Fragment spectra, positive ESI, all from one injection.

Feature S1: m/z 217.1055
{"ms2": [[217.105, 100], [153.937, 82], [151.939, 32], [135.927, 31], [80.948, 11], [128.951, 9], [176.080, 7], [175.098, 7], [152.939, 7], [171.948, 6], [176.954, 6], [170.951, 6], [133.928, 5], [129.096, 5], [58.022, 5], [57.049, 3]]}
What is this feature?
Reads as inorganic or metal-containing ion. (p = 0.80). Retention time: 5.1 min.

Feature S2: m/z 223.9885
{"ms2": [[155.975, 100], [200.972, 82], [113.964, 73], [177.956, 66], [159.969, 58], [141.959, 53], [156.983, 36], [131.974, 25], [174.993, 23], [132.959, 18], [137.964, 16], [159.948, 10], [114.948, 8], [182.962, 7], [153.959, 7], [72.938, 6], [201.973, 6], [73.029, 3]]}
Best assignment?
Reads as inorganic or metal-containing ion. (p = 0.80). Retention time: 5.1 min.

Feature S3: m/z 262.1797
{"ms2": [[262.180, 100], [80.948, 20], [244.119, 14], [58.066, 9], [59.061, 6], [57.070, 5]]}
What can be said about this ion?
Ion formula C16H24NO2+; adduct and structure open. This scan alone may not settle the call. Retention time: 5.1 min.

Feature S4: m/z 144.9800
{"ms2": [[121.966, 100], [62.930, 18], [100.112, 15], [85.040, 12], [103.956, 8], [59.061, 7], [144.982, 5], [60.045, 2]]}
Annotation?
Reads as inorganic or metal-containing ion. This scan alone may not settle the call. (p = 0.78). Retention time: 5.1 min.

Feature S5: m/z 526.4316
{"ms2": [[89.060, 100], [133.086, 52], [57.070, 19, "C4H9+"], [71.086, 17, "C5H11+"], [177.113, 13], [85.101, 11, "C6H13+"], [327.202, 9, "C14H31O8+"], [80.948, 7], [73.029, 5, "C3H5O2+"], [509.399, 3], [87.045, 3], [322.869, 2]]}
Annotation?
[M+NH4]+ of C27H56O8; probably CCCCCCCCCCCCCOCCOCCOCCOCCOCCOCCOCCO or a near isomer. (p = 0.70). Retention time: 5.2 min.
Possible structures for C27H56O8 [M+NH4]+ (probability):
- CCCCCCCCCCCCCOCCOCCOCCOCCOCCOCCOCCO: 70%
- CC(C)CCCCCCCCCCOCCOCCOCCOCCOCCOCCOCCO: 4%
- something else: 26%

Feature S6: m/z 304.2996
{"ms2": [[304.300, 100, "C21H38N+ (precursor)"], [91.054, 59, "C7H7+"], [212.238, 21, "C14H30N+"], [101.071, 20], [58.066, 20, "C3H8N+"], [59.061, 11], [113.060, 3]]}
What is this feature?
[M]+ of C21H38N; probably Benzododecinium, CCCCCCCCCCCC[N+](C)(C)Cc1ccccc1 or a near isomer. Class: Benzene and substituted derivatives. (p = 0.73). Retention time: 5.2 min.
Possible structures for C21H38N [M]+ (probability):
- Benzododecinium, CCCCCCCCCCCC[N+](C)(C)Cc1ccccc1: 73%
- something else: 27%

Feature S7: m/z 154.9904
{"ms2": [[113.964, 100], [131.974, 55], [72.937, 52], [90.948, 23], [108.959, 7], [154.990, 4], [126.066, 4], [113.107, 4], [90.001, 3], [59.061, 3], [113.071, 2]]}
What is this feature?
Reads as inorganic or metal-containing ion. (p = 0.80). Retention time: 5.2 min.

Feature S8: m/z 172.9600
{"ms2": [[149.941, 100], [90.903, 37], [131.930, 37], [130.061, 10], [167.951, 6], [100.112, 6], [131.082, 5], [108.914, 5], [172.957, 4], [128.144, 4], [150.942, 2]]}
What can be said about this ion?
Reads as inorganic or metal-containing ion. (p = 0.80). Retention time: 5.2 min.

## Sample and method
Instrument: Q Exactive
Method: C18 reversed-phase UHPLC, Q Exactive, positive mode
Run type: blank
Study: EMP 500 Metabolomics
